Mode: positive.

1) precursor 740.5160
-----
1) 306.2771=100 [C18H37NNaO+]
2) 307.2799=23
3) 337.2698=10 [C19H38NaO3+]
4) 599.4982=7
5) 184.0723=6
6) 600.5002=3
7) 338.2742=2
-----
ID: Best ion formula, uncertain: C39H76NNaO8P+. This ion alone may not settle the call. Confidence 0.78. Observed at 9.0 min.

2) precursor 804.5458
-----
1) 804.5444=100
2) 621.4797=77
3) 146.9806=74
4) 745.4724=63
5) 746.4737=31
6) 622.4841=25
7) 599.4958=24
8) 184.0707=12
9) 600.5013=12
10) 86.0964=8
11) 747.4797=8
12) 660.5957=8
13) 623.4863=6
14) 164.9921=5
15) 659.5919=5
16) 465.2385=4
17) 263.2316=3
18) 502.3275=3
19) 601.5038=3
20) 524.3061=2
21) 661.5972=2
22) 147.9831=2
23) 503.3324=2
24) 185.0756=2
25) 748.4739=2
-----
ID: Neutral losses: C3H9N to 745.4724. Small ions: 86.0964 C5H12N+. Observed at 9.3 min.

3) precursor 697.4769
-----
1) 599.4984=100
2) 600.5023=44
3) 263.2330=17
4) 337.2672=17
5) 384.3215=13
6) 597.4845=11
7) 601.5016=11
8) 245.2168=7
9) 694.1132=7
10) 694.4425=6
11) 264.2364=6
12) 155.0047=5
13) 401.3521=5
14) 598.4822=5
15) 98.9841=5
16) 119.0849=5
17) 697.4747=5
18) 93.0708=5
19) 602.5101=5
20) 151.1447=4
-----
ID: Neutral losses: H3PO4 to 599.4984. Small ions: 119.0849 C9H11+. Observed at 9.6 min.

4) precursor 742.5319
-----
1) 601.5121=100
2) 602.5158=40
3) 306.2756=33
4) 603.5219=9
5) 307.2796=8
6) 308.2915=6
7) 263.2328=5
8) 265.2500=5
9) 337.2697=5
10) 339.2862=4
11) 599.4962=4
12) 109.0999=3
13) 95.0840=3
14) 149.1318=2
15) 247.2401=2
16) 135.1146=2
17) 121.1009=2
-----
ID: Likely the lipid PE 36:4 (C41H74NO8P, [M+H]+). The selected precursor is its M+2 isotope peak. Confidence 0.79. Observed at 9.4 min.

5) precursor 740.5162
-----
1) 306.2766=100 [C18H37NNaO+]
2) 307.2806=23
3) 337.2707=13 [C19H38NaO3+]
4) 599.4994=10 [C37H68NaO4+]
5) 184.0720=7
6) 600.5031=4
7) 308.2850=3
8) 338.2750=2
-----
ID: Best ion formula, uncertain: C39H76NNaO8P+. This ion alone may not settle the call. Confidence 0.69. Observed at 9.0 min.

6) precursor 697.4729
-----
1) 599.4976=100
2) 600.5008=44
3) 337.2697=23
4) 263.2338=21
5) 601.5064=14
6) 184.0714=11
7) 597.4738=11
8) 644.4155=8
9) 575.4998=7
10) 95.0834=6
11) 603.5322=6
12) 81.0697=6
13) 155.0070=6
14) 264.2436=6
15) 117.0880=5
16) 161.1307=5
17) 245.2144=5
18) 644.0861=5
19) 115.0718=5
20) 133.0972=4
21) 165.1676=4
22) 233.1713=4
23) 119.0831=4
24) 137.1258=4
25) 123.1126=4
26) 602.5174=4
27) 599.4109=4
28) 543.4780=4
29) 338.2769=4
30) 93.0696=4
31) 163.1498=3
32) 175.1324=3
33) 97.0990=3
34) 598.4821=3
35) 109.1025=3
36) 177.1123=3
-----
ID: Neutral losses: H3PO4 to 599.4976. Small ions: 81.0697 C6H9+. Observed at 10.2 min.

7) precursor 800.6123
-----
1) 659.5919=100
2) 660.5938=46
3) 184.0712=13
4) 661.5968=11
5) 263.2347=5
6) 117.0910=5 [C6H13O2+]
7) 337.2717=5
8) 447.2914=4
9) 306.2776=4
10) 233.1713=3
11) 157.0995=3
12) 397.3629=3
13) 745.4492=3
14) 621.4687=3
15) 737.4861=3
16) 127.1479=3
17) 115.0746=3
18) 389.2542=3
19) 194.9980=3
20) 505.3267=2
21) 679.4578=2
22) 621.3992=2
23) 323.3256=2
24) 123.1146=2
25) 264.2339=2
26) 307.2633=2
-----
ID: Best ion formula, uncertain: C45H87NO8P+. A better scan would help confirm this. Confidence 0.80. Observed at 10.3 min.

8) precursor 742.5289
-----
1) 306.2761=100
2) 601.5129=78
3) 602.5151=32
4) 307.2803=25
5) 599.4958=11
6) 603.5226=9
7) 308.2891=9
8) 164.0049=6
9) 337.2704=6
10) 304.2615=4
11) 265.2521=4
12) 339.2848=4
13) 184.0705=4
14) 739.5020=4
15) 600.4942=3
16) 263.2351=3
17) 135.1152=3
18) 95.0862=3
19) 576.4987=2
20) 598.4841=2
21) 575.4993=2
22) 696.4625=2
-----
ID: Best ion formula, uncertain: C41H75NO8P+. The selected precursor is its M+2 isotope peak. Observed at 9.4 min.

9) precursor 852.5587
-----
1) 575.4993=100
2) 283.0166=81 [C15H8O4P+]
3) 576.5000=39
4) 852.5696=9 [precursor]
5) 597.4766=7 [C35H65O7+]
6) 577.5074=5
7) 263.2366=4 [C18H31O+]
8) 184.0735=4 [C5H15NO4P+]
9) 284.0214=3
10) 239.2367=3
11) 108.0867=3
12) 313.2766=2
13) 265.0082=2
-----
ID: Best ion formula, uncertain: C43H83NO13P+. Confidence 0.54. Observed at 9.8 min.

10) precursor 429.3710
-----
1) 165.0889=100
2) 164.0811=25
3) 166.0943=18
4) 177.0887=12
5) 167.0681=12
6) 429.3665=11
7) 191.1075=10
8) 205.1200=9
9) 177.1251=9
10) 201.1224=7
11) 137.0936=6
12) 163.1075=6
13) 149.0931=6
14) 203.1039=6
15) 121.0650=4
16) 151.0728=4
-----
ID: Best ion formula, uncertain: C29H49O2+. A better scan would help confirm this. Some main peaks are unassigned, so the spectrum may be mixed. Observed at 9.7 min.

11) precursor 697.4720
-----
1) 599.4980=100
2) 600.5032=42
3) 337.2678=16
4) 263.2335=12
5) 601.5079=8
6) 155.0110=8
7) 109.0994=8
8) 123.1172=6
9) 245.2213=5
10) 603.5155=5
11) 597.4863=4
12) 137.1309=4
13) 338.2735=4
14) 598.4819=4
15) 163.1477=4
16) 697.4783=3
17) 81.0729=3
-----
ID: Neutral losses: H3PO4 to 599.4980. Small ions: 123.1172 C9H15+. Observed at 9.7 min.

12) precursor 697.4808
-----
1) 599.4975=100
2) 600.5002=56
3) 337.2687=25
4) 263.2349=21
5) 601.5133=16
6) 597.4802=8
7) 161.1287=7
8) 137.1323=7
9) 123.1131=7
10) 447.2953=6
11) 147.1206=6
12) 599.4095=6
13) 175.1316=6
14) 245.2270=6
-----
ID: Best ion formula, uncertain: C39H70O8P+. This ion alone may not settle the call. Observed at 9.5 min.

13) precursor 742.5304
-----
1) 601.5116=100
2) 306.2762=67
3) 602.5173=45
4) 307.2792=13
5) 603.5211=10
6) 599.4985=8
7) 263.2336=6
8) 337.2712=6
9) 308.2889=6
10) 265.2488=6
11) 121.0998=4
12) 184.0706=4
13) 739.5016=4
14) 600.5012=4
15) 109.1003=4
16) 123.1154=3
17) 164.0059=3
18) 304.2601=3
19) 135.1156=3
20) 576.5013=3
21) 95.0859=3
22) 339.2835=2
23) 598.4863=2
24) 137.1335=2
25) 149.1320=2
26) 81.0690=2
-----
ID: Likely the lipid PE 36:4 (C41H74NO8P, [M+H]+). The selected precursor is its M+2 isotope peak. Confidence 0.79. Observed at 9.4 min.

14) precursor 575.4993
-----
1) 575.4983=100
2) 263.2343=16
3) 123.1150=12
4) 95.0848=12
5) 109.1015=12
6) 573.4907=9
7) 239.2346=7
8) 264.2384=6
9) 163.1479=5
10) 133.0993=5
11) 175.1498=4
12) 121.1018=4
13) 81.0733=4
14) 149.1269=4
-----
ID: Small ions: 163.1479 C12H19+, 121.1018 C9H13+, 109.1015 C8H13+, 95.0848 C7H11+. Observed at 10.0 min.

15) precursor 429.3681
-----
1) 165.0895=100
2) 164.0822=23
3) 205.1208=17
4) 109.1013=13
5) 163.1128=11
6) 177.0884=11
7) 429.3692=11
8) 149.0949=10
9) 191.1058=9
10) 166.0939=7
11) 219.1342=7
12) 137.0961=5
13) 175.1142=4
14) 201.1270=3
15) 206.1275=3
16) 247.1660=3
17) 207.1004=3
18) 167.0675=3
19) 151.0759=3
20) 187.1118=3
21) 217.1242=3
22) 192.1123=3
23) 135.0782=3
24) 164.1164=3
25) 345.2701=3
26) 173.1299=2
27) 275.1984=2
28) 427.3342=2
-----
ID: Small ions: 163.1128 C11H15O+, 109.1013 C8H13+. Observed at 9.8 min.

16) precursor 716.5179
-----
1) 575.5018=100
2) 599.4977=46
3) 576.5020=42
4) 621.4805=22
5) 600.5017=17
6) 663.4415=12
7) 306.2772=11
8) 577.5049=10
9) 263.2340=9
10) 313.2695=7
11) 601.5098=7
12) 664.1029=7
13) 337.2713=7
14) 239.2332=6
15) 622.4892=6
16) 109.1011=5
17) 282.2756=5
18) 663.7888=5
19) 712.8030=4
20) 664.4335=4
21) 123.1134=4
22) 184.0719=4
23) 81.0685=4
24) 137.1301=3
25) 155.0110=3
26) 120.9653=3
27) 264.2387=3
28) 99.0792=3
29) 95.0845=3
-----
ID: Neutral losses: C2H8NO4P to 575.5018. Small ions: 109.1011 C8H13+. Observed at 10.4 min.

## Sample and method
Source given for the study: food metagenome
MS platform: maXis
Preparation in this study: Ethanol extraction of food samples; C18 reversed-phase UHPLC on a Bruker maXis Impact, positive-mode LC-MS/MS.
This injection: extract: ethanol; food group: Other_meats_based_zoo; method: C18 RP-UHPLC, positive mode, maXis Impact; material: crocadilian diet - Large 95
Project: GFOP - Food - Plate15 grain
Accession: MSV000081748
